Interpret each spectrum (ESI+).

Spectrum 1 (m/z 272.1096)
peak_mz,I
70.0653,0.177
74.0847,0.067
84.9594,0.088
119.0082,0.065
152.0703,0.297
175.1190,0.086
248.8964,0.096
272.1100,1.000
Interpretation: Ion formula probably C10H19NNaO6+. This ion alone may not settle the call. RT 27 s.
Annotated peaks: m/z 70.0653 C4H8N+; m/z 152.0703 C8H10NO2+; m/z 272.1100 C10H19NNaO6+ (precursor)

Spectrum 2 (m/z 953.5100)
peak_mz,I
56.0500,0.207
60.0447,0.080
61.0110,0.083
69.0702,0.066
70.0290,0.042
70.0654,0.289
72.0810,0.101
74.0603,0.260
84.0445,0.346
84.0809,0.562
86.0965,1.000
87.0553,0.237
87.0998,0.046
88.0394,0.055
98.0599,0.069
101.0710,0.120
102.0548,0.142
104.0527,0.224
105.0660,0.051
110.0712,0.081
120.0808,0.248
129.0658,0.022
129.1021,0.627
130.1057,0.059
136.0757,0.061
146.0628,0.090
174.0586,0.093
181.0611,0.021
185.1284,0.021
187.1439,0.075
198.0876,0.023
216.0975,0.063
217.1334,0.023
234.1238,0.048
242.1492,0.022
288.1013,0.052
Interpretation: Low-mass fragments fit 136.0757 C8H10NO+, 129.1021 C6H13N2O+, 120.0808 C8H10N+, 110.0712 C5H8N3+, 105.0660 C3H9N2O2+, 102.0548 C4H8NO2+, 101.0710 C4H9N2O+, 98.0599 C5H8NO+, 88.0394 C3H6NO2+, 87.0553 C3H7N2O+, 86.0965 C5H12N+, 84.0809 C5H10N+, 84.0445 C4H6NO+, 74.0603 C3H8NO+, 72.0810 C4H10N+, 70.0654 C4H8N+, 69.0702 C5H9+, 60.0447 C2H6NO+. Often a marker: 120.0808 (phenylalanine immonium), 86.0965 (leucine or isoleucine immonium), 84.0809 (lysine or pipecolate immonium); isomers are possible. RT 251 s.

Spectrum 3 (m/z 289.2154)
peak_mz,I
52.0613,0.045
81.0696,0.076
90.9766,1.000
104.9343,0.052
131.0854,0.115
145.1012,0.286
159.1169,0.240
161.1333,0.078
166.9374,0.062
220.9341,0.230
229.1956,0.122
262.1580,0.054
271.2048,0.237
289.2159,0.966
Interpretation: Ion formula probably C19H29O2+. RT 271 s.

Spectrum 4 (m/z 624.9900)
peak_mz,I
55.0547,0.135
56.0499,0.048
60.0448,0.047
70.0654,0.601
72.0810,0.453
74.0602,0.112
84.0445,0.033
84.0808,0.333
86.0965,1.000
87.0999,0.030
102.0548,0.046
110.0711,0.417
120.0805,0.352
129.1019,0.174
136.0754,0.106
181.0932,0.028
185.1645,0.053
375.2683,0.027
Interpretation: Low-mass fragments fit 136.0754 C8H10NO+, 129.1019 C6H13N2O+, 120.0805 C8H10N+, 110.0711 C5H8N3+, 86.0965 C5H12N+, 84.0808 C5H10N+, 74.0602 C3H8NO+, 72.0810 C4H10N+, 70.0654 C4H8N+. Often a marker: 120.0805 (phenylalanine immonium), 110.0711 (histidine immonium), 86.0965 (leucine or isoleucine immonium); isomers are possible. RT 275 s.

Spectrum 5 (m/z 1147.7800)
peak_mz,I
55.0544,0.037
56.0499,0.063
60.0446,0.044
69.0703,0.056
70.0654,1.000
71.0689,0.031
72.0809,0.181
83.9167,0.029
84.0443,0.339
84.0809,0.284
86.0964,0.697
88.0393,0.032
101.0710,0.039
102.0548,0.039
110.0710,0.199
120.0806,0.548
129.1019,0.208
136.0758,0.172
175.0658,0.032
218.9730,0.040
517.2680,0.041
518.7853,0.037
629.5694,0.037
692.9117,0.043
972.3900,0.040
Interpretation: Low-mass fragments fit 136.0758 C8H10NO+, 129.1019 C6H13N2O+, 120.0806 C8H10N+, 110.0710 C5H8N3+, 86.0964 C5H12N+, 84.0809 C5H10N+, 84.0443 C4H6NO+, 72.0809 C4H10N+, 70.0654 C4H8N+, 69.0703 C5H9+, 56.0499 C3H6N+. Often a marker: 136.0758 (tyrosine immonium), 120.0806 (phenylalanine immonium), 110.0710 (histidine immonium); isomers are possible. RT 280 s.

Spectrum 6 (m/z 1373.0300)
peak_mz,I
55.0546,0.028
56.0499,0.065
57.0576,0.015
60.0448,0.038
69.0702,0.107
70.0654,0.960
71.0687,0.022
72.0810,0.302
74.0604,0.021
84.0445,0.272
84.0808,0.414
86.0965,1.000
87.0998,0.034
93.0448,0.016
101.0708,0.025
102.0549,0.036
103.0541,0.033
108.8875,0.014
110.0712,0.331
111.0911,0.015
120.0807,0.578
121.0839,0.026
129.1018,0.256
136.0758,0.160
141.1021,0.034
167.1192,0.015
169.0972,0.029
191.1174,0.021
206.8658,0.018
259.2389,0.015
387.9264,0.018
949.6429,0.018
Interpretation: Low-mass fragments fit 136.0758 C8H10NO+, 129.1018 C6H13N2O+, 120.0807 C8H10N+, 110.0712 C5H8N3+, 86.0965 C5H12N+, 84.0808 C5H10N+, 84.0445 C4H6NO+, 72.0810 C4H10N+, 70.0654 C4H8N+, 69.0702 C5H9+, 56.0499 C3H6N+. Often a marker: 136.0758 (tyrosine immonium), 120.0807 (phenylalanine immonium), 110.0712 (histidine immonium); isomers are possible. RT 287 s.

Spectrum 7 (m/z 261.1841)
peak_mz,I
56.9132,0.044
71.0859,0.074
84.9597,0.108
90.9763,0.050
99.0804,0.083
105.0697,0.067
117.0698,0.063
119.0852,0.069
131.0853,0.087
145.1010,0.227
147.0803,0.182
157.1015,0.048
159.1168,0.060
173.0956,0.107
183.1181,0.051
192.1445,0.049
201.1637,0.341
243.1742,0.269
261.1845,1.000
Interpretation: Composition C17H25O2+; not identified further. This scan alone may not settle the call. RT 313 s.
Annotated peaks: m/z 71.0859 C5H11+; m/z 99.0804 C6H11O+; m/z 105.0697 C8H9+; m/z 117.0698 C9H9+; m/z 119.0852 C9H11+; m/z 131.0853 C10H11+; m/z 145.1010 C11H13+; m/z 147.0803 C10H11O+; m/z 157.1015 C12H13+; m/z 159.1168 C12H15+; m/z 173.0956 C12H13O+ (C5H12O lost); m/z 201.1637 C15H21+ (C2H4O2 lost); m/z 243.1742 C17H23O+ (H2O lost); m/z 261.1845 C17H25O2+ (precursor)

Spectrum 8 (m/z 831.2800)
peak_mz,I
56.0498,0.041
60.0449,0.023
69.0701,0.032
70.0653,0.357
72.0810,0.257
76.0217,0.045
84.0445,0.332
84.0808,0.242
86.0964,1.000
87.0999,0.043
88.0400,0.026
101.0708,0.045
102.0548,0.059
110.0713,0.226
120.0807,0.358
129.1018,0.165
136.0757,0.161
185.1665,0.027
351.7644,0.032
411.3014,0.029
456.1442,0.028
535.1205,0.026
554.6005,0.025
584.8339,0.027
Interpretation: Low-mass fragments fit 136.0757 C8H10NO+, 129.1018 C6H13N2O+, 120.0807 C8H10N+, 110.0713 C5H8N3+, 102.0548 C4H8NO2+, 86.0964 C5H12N+, 84.0808 C5H10N+, 84.0445 C4H6NO+, 72.0810 C4H10N+, 70.0653 C4H8N+. Often a marker: 136.0757 (tyrosine immonium), 120.0807 (phenylalanine immonium), 110.0713 (histidine immonium); isomers are possible. RT 330 s.

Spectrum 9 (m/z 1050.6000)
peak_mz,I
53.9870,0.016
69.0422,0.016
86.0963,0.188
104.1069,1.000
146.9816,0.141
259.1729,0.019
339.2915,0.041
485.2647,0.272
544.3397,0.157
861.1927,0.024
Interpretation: Low-mass fragments fit 104.1069 C5H14NO+, 86.0963 C5H12N+. Often a marker: 104.1069 (choline), 86.0963 (leucine or isoleucine immonium); isomers are possible. RT 384 s.

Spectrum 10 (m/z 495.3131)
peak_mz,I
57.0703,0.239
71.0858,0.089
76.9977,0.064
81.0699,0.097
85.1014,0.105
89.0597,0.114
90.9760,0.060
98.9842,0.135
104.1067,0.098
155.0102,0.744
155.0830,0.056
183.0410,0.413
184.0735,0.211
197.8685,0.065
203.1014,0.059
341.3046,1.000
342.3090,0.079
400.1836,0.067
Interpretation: Low-mass fragments fit 104.1067 C5H14NO+, 89.0597 C4H9O2+, 85.1014 C6H13+, 81.0699 C6H9+, 71.0858 C5H11+. RT 425 s.

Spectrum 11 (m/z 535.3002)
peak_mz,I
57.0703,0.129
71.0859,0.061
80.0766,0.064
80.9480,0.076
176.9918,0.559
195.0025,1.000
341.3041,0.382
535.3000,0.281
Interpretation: Likely the lipid LPG 18:0 (C24H49O9P, [M+Na]+). RT 429 s.
Annotated peaks: m/z 57.0703 C4H9+; m/z 71.0859 C5H11+; m/z 176.9918 C3H7NaO5P+; m/z 195.0025 C3H9NaO6P+; m/z 341.3041 C21H41O3+; m/z 535.3000 C24H49NaO9P+ (precursor)

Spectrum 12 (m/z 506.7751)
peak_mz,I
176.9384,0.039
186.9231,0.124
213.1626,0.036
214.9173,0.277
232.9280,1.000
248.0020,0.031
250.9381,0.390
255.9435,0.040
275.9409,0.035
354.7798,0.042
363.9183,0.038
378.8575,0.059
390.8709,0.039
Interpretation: Likely inorganic or metal-containing ion. RT 716 s.

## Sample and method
Organism or sample type: Mus musculus
Acquired on: Q Exactive
Preparation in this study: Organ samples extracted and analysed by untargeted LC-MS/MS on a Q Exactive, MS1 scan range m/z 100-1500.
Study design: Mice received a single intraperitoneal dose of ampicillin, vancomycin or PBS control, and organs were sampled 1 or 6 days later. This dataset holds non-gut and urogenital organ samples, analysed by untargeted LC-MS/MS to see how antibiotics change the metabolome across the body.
Run details: material: lung; sex: female
Data set: ABX 3D Mouse Plates 22-28
Keywords: 3DMouse
